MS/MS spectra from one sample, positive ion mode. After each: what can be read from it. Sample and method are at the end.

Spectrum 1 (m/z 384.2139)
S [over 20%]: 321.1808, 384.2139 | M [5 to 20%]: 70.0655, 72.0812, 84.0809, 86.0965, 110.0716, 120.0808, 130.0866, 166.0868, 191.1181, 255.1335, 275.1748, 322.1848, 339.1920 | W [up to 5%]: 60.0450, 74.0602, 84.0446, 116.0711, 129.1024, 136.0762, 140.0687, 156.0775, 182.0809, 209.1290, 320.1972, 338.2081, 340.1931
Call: Best ion formula, uncertain: C18H30N3O6+. (p = 0.67). Elutes at 0.6 min.
Peak assignments: 60.0450 = C2H6NO+; 70.0655 = C4H8N+; 72.0812 = C4H10N+; 74.0602 = C3H8NO+; 84.0446 = C4H6NO+; 84.0809 = C5H10N+; 86.0965 = C5H12N+; 110.0716 = C5H8N3+; 116.0711 = C5H10NO2+; 120.0808 = C8H10N+; 129.1024 = C6H13N2O+; 130.0866 = C6H12NO2+; 136.0762 = C8H10NO+; 156.0775 = C6H10N3O2+; 166.0868 = C9H12NO2+; 182.0809 = C9H12NO3+; 191.1181 = C11H15N2O+ (C7H15NO5 lost); 209.1290 = C11H17N2O2+ (C7H13NO4 lost); 255.1335 = C12H19N2O4+ (C6H11NO2 lost); 275.1748 = C16H23N2O2+ (C2H7NO4 lost); 320.1972 = C17H26N3O3+ (CH2O2 + H2O lost); 321.1808 = C17H25N2O4+ (CH5NO2 lost); 338.2081 = C17H28N3O4+ (CH2O2 lost); 339.1920 = C17H27N2O5+ (CH3NO lost); 384.2139 = precursor

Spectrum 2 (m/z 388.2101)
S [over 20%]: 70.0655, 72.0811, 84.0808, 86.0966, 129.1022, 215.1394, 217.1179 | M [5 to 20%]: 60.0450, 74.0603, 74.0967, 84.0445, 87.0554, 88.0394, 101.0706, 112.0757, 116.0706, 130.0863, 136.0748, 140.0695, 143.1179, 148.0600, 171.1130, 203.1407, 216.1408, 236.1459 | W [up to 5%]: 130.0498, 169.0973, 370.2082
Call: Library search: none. No formula scored well. Low-mass fragments fit 171.1130 C8H15N2O2+, 143.1179 C7H15N2O+, 130.0863 C6H12NO2+, 129.1022 C6H13N2O+, 116.0706 C5H10NO2+, 112.0757 C6H10NO+, 101.0706 C4H9N2O+, 88.0394 C3H6NO2+, 87.0554 C3H7N2O+, 86.0966 C5H12N+, 84.0808 C5H10N+, 84.0445 C4H6NO+, 74.0967 C4H12N+, 74.0603 C3H8NO+, 72.0811 C4H10N+, 70.0655 C4H8N+, 60.0450 C2H6NO+. Commonly read as 86.0966 (leucine or isoleucine immonium), 84.0808 (lysine or pipecolate immonium), 70.0655 (proline immonium), though other structures fit. Elutes at 0.7 min.

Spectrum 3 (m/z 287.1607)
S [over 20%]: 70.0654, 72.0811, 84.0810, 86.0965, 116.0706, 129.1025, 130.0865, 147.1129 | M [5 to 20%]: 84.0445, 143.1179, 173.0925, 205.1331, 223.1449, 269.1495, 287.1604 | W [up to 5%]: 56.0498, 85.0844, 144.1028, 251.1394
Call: Likely formula C13H22N2O5 ([M+H]+, ion C13H23N2O5+). Likely class: Carboxylic acids and derivatives. (p = 0.74). Elutes at 0.9 min.
Peak assignments: 56.0498 = C3H6N+; 70.0654 = C4H8N+; 72.0811 = C4H10N+; 84.0445 = C4H6NO+; 84.0810 = C5H10N+; 86.0965 = C5H12N+; 116.0706 = C5H10NO2+ (C8H13NO3 lost); 129.1025 = C6H13N2O+ (C7H10O4 lost); 130.0865 = C6H12NO2+ (C7H11NO3 lost); 143.1179 = C7H15N2O+ (C6H8O4 lost); 144.1028 = C7H14NO2+ (C6H9NO3 lost); 147.1129 = C6H15N2O2+ (C7H8O3 lost); 173.0925 = C7H13N2O3+ (C6H10O2 lost); 205.1331 = C12H17N2O+ (CH6O4 lost); 223.1449 = C12H19N2O2+ (CH2O2 + H2O lost); 251.1394 = C13H19N2O3+ (2 H2O lost); 269.1495 = C13H21N2O4+ (H2O lost); 287.1604 = precursor

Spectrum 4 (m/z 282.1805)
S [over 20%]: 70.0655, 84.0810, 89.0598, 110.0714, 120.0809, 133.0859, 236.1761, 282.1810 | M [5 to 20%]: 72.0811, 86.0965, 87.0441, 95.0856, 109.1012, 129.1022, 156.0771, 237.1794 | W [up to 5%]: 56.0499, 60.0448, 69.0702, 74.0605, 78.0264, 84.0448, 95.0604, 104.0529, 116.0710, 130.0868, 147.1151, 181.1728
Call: Likely 3-(1H-imidazol-5-yl)-2-(octanoylamino)propanoic acid, CCCCCCCC(=O)NC(Cc1cnc[nH]1)C(=O)O or a close isomer (C14H23N3O3, [M+H]+). Likely class: Carboxylic acids and derivatives. (p = 0.76). Elutes at 0.9 min.
Ranked candidates for C14H23N3O3 [M+H]+: 24% 3-(1H-imidazol-5-yl)-2-(octanoylamino)propanoic acid, CCCCCCCC(=O)NC(Cc1cnc[nH]1)C(=O)O; 15% His-C8:0, CCCCCCCC(=O)NC(Cc1ncc[nH]1)C(=O)O; 61% none of these
Peak assignments: 56.0499 = C3H6N+; 60.0448 = C2H6NO+; 69.0702 = C5H9+; 70.0655 = C4H8N+; 72.0811 = C4H10N+; 74.0605 = C3H8NO+; 84.0448 = C4H6NO+ (C10H18N2O2 lost); 84.0810 = C5H10N+ (C9H14N2O3 lost); 86.0965 = C5H12N+ (C9H12N2O3 lost); 87.0441 = C4H7O2+ (C10H17N3O lost); 95.0604 = C5H7N2+ (C9H17NO3 lost); 95.0856 = C7H11+ (C7H13N3O3 lost); 109.1012 = C8H13+ (C6H11N3O3 lost); 110.0714 = C5H8N3+ (C9H16O3 lost); 116.0710 = C5H10NO2+ (C9H14N2O lost); 120.0809 = C8H10N+ (C6H14N2O3 lost); 129.1022 = C6H13N2O+ (C8H11NO2 lost); 130.0868 = C6H12NO2+ (C8H12N2O lost); 156.0771 = C6H10N3O2+ (C8H14O lost); 236.1761 = C13H22N3O+ (CH2O2 lost); 282.1810 = precursor

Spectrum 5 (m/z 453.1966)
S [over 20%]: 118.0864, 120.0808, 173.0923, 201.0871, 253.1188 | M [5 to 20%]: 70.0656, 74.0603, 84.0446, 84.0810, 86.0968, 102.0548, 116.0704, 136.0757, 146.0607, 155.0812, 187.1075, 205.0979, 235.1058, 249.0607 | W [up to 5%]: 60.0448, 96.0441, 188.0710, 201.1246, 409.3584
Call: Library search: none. No formula scored well. Low-mass fragments fit 173.0923 C7H13N2O3+, 136.0757 C8H10NO+, 120.0808 C8H10N+, 118.0864 C5H12NO2+, 116.0704 C5H10NO2+, 102.0548 C4H8NO2+, 86.0968 C5H12N+, 84.0810 C5H10N+, 84.0446 C4H6NO+, 74.0603 C3H8NO+, 70.0656 C4H8N+. Commonly read as 120.0808 (phenylalanine immonium), 86.0968 (leucine or isoleucine immonium), 84.0810 (lysine or pipecolate immonium), though other structures fit. Elutes at 1.1 min.

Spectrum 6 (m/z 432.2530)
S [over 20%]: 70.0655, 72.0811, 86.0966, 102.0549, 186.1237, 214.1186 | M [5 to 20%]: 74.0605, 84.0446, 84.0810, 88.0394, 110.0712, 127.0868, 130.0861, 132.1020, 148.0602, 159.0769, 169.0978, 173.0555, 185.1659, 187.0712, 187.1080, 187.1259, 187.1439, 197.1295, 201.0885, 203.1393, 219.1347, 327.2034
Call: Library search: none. Tentative formulas, best first: C20H38N3O5S+ (97% of fragment height). Low-mass fragments fit 173.0555 C6H9N2O4+, 159.0769 C6H11N2O3+, 132.1020 C6H14NO2+, 127.0868 C6H11N2O+, 110.0712 C5H8N3+, 102.0549 C4H8NO2+, 88.0394 C3H6NO2+, 86.0966 C5H12N+, 84.0810 C5H10N+, 84.0446 C4H6NO+, 74.0605 C3H8NO+, 72.0811 C4H10N+, 70.0655 C4H8N+. Commonly read as 86.0966 (leucine or isoleucine immonium), 84.0446 (glutamate or glutamine fragment), 70.0655 (proline immonium), though other structures fit. Elutes at 1.2 min.

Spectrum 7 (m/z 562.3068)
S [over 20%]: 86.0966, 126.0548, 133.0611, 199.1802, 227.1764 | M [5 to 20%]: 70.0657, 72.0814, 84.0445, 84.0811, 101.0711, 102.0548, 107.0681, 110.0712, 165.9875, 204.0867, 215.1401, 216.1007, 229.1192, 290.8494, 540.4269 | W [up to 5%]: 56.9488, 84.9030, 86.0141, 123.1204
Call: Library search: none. No formula scored well. Low-mass fragments fit 110.0712 C5H8N3+, 102.0548 C4H8NO2+, 101.0711 C4H9N2O+, 86.0966 C5H12N+, 84.0811 C5H10N+, 84.0445 C4H6NO+, 72.0814 C4H10N+, 70.0657 C4H8N+. Commonly read as 86.0966 (leucine or isoleucine immonium), though other structures fit. Elutes at 1.3 min.

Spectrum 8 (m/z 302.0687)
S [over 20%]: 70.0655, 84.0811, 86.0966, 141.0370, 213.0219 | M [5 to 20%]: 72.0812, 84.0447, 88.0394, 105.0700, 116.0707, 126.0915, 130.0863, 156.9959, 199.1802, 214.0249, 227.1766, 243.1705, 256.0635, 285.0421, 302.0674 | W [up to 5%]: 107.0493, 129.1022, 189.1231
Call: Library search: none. Tentative formulas, best first: C12H16NO6S+ (83% of fragment height); C15H13ClN3O2+ (72% of fragment height). If right, neutral C12H15NO6S, [M+H]+. If C12H16NO6S+: peaks explained: 285.0421 C12H13O6S+, 256.0635 C11H14NO4S+, 213.0219 C9H9O4S+, 156.9959 C6H5O3S+, 141.0370 C7H9OS+, 130.0863 C6H12NO2+, 126.0915 C7H12NO+, 116.0707 C5H10NO2+, 107.0493 C7H7O+, 105.0700 C8H9+, 88.0394 C3H6NO2+, 86.0966 C5H12N+, 84.0811 C5H10N+, 84.0447 C4H6NO+, 72.0812 C4H10N+, 70.0655 C4H8N+. Neutral losses: NH3 to 285.0421, CH2O2 to 256.0635. Elutes at 1.3 min.

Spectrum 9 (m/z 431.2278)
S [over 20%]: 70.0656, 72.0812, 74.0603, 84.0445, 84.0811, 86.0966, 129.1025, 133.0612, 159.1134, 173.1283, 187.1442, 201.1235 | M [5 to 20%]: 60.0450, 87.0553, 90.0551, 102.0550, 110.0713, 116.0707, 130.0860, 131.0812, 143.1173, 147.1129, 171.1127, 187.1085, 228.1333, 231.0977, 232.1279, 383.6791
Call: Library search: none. No formula scored well. Low-mass fragments fit 159.1134 C7H15N2O2+, 147.1129 C6H15N2O2+, 131.0812 C5H11N2O2+, 129.1025 C6H13N2O+, 116.0707 C5H10NO2+, 110.0713 C5H8N3+, 102.0550 C4H8NO2+, 90.0551 C3H8NO2+, 87.0553 C3H7N2O+, 86.0966 C5H12N+, 84.0811 C5H10N+, 84.0445 C4H6NO+, 74.0603 C3H8NO+, 72.0812 C4H10N+, 70.0656 C4H8N+, 60.0450 C2H6NO+. Commonly read as 86.0966 (leucine or isoleucine immonium), 84.0811 (lysine or pipecolate immonium), 84.0445 (glutamate or glutamine fragment), though other structures fit. Elutes at 1.4 min.

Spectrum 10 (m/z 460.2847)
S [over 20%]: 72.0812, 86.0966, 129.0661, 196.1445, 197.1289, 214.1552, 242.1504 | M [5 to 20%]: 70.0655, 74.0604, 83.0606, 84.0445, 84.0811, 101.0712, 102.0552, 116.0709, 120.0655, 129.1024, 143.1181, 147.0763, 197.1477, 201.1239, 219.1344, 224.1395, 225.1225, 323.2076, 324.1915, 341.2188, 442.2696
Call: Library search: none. Tentative formulas, best first: C22H42N3O5S+ (93% of fragment height). Low-mass fragments fit 147.0763 C5H11N2O3+, 143.1181 C7H15N2O+, 129.1024 C6H13N2O+, 129.0661 C5H9N2O2+, 120.0655 C4H10NO3+, 116.0709 C5H10NO2+, 102.0552 C4H8NO2+, 101.0712 C4H9N2O+, 86.0966 C5H12N+, 84.0811 C5H10N+, 84.0445 C4H6NO+, 83.0606 C4H7N2+, 74.0604 C3H8NO+, 72.0812 C4H10N+, 70.0655 C4H8N+. Commonly read as 86.0966 (leucine or isoleucine immonium), 70.0655 (proline immonium), though other structures fit. Elutes at 1.5 min.

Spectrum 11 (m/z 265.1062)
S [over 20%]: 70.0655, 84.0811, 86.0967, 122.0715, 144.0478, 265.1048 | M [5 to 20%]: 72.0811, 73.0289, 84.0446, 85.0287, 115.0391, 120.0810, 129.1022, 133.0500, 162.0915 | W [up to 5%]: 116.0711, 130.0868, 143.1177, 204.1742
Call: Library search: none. No formula scored well. Low-mass fragments fit 129.1022 C6H13N2O+, 122.0715 C6H8N3+, 120.0810 C8H10N+, 115.0391 C5H7O3+, 86.0967 C5H12N+, 85.0287 C4H5O2+, 84.0811 C5H10N+, 84.0446 C4H6NO+, 73.0289 C3H5O2+, 72.0811 C4H10N+, 70.0655 C4H8N+. Commonly read as 120.0810 (phenylalanine immonium), 86.0967 (leucine or isoleucine immonium), 84.0811 (lysine or pipecolate immonium), though other structures fit. Elutes at 1.5 min.

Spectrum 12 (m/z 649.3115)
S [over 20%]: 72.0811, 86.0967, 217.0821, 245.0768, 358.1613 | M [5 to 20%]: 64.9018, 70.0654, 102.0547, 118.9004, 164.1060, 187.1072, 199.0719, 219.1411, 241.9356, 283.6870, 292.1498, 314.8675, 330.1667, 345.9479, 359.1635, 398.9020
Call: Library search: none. No formula scored well. Low-mass fragments fit 102.0547 C4H8NO2+, 86.0967 C5H12N+, 72.0811 C4H10N+, 70.0654 C4H8N+. Commonly read as 86.0967 (leucine or isoleucine immonium), though other structures fit. Elutes at 1.5 min.

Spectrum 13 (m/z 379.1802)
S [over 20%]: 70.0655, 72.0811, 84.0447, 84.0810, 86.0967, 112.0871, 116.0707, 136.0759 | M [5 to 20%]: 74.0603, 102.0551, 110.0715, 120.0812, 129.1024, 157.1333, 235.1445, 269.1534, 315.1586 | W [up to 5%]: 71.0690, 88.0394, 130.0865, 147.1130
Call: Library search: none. Tentative formulas, best first: C18H27N4O3S+ (98% of fragment height). Low-mass fragments fit 136.0759 C8H10NO+, 129.1024 C6H13N2O+, 120.0812 C8H10N+, 116.0707 C5H10NO2+, 112.0871 C5H10N3+, 110.0715 C5H8N3+, 102.0551 C4H8NO2+, 86.0967 C5H12N+, 84.0810 C5H10N+, 84.0447 C4H6NO+, 74.0603 C3H8NO+, 72.0811 C4H10N+, 70.0655 C4H8N+. Commonly read as 136.0759 (tyrosine immonium), 120.0812 (phenylalanine immonium), 110.0715 (histidine immonium), though other structures fit. Elutes at 1.5 min.

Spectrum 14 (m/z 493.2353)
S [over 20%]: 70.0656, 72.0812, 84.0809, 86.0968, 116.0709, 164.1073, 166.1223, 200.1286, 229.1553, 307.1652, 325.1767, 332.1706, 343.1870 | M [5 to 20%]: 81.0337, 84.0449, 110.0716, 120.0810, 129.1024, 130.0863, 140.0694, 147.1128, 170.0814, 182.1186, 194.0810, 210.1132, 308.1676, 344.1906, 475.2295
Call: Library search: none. No formula scored well. Low-mass fragments fit 170.0814 C8H12NO3+, 164.1073 C10H14NO+, 147.1128 C6H15N2O2+, 130.0863 C6H12NO2+, 129.1024 C6H13N2O+, 120.0810 C8H10N+, 116.0709 C5H10NO2+, 110.0716 C5H8N3+, 86.0968 C5H12N+, 84.0809 C5H10N+, 84.0449 C4H6NO+, 81.0337 C5H5O+, 72.0812 C4H10N+, 70.0656 C4H8N+. Commonly read as 86.0968 (leucine or isoleucine immonium), 84.0809 (lysine or pipecolate immonium), 70.0656 (proline immonium), though other structures fit. Elutes at 1.6 min.

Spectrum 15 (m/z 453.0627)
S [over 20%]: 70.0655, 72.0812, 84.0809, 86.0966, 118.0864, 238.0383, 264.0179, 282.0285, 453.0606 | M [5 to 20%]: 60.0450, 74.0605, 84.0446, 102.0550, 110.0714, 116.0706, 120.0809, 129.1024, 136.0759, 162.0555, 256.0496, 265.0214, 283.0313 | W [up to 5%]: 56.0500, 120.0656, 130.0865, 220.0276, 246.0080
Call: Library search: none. Tentative formulas, best first: C15H21N2O10S2+ (96% of fragment height). Low-mass fragments fit 136.0759 C8H10NO+, 129.1024 C6H13N2O+, 120.0809 C8H10N+, 118.0864 C5H12NO2+, 116.0706 C5H10NO2+, 110.0714 C5H8N3+, 102.0550 C4H8NO2+, 86.0966 C5H12N+, 84.0809 C5H10N+, 84.0446 C4H6NO+, 74.0605 C3H8NO+, 72.0812 C4H10N+, 70.0655 C4H8N+, 60.0450 C2H6NO+. Commonly read as 120.0809 (phenylalanine immonium), 86.0966 (leucine or isoleucine immonium), 84.0809 (lysine or pipecolate immonium), though other structures fit. Elutes at 1.7 min.

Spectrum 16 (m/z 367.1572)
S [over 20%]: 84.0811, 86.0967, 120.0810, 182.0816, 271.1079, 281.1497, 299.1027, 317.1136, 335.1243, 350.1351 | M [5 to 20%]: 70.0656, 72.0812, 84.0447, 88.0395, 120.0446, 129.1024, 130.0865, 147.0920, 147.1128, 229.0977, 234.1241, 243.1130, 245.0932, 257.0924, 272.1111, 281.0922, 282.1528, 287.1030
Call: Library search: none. No formula scored well. Low-mass fragments fit 147.1128 C6H15N2O2+, 147.0920 C9H11N2+, 130.0865 C6H12NO2+, 129.1024 C6H13N2O+, 120.0810 C8H10N+, 88.0395 C3H6NO2+, 86.0967 C5H12N+, 84.0811 C5H10N+, 84.0447 C4H6NO+, 72.0812 C4H10N+, 70.0656 C4H8N+. Commonly read as 120.0810 (phenylalanine immonium), 86.0967 (leucine or isoleucine immonium), 84.0811 (lysine or pipecolate immonium), though other structures fit. Elutes at 1.9 min.

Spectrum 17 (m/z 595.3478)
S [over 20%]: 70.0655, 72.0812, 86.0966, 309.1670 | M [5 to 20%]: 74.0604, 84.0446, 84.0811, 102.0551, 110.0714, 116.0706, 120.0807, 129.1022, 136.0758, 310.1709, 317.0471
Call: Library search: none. No formula scored well. Low-mass fragments fit 136.0758 C8H10NO+, 129.1022 C6H13N2O+, 120.0807 C8H10N+, 116.0706 C5H10NO2+, 110.0714 C5H8N3+, 102.0551 C4H8NO2+, 86.0966 C5H12N+, 84.0811 C5H10N+, 84.0446 C4H6NO+, 74.0604 C3H8NO+, 72.0812 C4H10N+, 70.0655 C4H8N+. Commonly read as 86.0966 (leucine or isoleucine immonium), 70.0655 (proline immonium), though other structures fit. Elutes at 2.0 min.

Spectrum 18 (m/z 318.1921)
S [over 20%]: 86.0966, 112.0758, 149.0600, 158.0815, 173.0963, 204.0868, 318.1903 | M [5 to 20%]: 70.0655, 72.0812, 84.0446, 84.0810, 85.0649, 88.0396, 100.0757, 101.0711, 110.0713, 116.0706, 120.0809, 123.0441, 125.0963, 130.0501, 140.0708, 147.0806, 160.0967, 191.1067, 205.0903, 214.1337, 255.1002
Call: Best ion formula, uncertain: C15H28NO6+. The call may need more than this one scan. (p = 0.64). Elutes at 2.1 min.
Peak assignments: 70.0655 = C4H8N+; 72.0812 = C4H10N+; 84.0446 = C4H6NO+; 84.0810 = C5H10N+; 85.0649 = C5H9O+; 86.0966 = C5H12N+; 88.0396 = C3H6NO2+; 100.0757 = C5H10NO+; 112.0758 = C6H10NO+; 116.0706 = C5H10NO2+; 120.0809 = C8H10N+ (C7H18O6 lost); 123.0441 = C7H7O2+ (C8H21NO4 lost); 125.0963 = C8H13O+ (C7H15NO5 lost); 130.0501 = C5H8NO3+ (C10H20O3 lost); 140.0708 = C7H10NO2+ (C8H18O4 lost); 147.0806 = C10H11O+ (C5H17NO5 lost); 149.0600 = C9H9O2+ (C6H19NO4 lost); 158.0815 = C7H12NO3+ (C8H16O3 lost); 160.0967 = C7H14NO3+ (C8H14O3 lost); 173.0963 = C12H13O+ (C3H15NO5 lost); 191.1067 = C12H15O2+ (C3H13NO4 lost); 204.0868 = C8H14NO5+ (C7H14O lost); 318.1903 = precursor

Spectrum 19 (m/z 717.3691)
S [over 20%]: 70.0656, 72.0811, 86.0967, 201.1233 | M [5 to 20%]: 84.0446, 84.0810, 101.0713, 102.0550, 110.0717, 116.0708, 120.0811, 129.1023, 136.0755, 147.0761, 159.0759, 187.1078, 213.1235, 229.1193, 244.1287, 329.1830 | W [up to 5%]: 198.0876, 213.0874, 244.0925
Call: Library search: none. No formula scored well. Low-mass fragments fit 159.0759 C6H11N2O3+, 147.0761 C5H11N2O3+, 129.1023 C6H13N2O+, 120.0811 C8H10N+, 116.0708 C5H10NO2+, 102.0550 C4H8NO2+, 101.0713 C4H9N2O+, 86.0967 C5H12N+, 84.0810 C5H10N+, 84.0446 C4H6NO+, 72.0811 C4H10N+, 70.0656 C4H8N+. Commonly read as 86.0967 (leucine or isoleucine immonium), 84.0446 (glutamate or glutamine fragment), 70.0656 (proline immonium), though other structures fit. Elutes at 2.2 min.

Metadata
Sample origin: Mus musculus
Acquired on: Q Exactive
Run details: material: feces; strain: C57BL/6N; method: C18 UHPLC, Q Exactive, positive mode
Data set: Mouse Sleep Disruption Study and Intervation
